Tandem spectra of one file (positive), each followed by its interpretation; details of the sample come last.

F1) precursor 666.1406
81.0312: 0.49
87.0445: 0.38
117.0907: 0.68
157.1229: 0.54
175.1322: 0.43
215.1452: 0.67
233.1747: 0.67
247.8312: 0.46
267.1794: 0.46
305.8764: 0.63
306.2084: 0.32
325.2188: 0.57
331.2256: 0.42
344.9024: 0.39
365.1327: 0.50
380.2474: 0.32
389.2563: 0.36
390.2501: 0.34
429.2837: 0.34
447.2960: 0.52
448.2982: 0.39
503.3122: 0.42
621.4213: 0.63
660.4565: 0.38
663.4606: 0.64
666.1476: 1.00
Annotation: Likely inorganic or metal-containing ion. This scan alone may not settle the call. Estimated probability 0.78. Retention time: 595 s.

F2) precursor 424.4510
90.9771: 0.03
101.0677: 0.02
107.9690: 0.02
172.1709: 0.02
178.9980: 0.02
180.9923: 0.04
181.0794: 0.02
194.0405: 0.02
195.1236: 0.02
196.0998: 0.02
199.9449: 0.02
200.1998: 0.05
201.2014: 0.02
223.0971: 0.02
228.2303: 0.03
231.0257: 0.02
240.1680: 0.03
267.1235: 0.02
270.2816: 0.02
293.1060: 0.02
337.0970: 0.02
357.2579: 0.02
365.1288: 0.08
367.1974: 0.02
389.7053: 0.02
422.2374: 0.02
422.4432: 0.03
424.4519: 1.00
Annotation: Ion formula probably C28H58NO+. This scan alone may not settle the call. Retention time: 595 s.

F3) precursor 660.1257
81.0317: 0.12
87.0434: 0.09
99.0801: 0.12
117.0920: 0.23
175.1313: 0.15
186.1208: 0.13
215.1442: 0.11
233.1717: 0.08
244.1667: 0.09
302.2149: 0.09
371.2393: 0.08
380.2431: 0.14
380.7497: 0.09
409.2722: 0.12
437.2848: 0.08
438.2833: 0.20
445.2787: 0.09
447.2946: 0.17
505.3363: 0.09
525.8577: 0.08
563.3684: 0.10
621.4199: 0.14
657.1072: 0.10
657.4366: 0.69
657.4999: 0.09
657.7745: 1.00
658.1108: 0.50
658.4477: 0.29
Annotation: Fragments with one fitting formula: 99.0801 C6H11O+, 87.0434 C4H7O2+. Retention time: 595 s.

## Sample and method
Organism or sample type: Homo sapiens
Mass spectrometer: maXis
Material: feces
Title: Danone fermentation study
Keywords: fecal, fermentation, fermented foods
Repository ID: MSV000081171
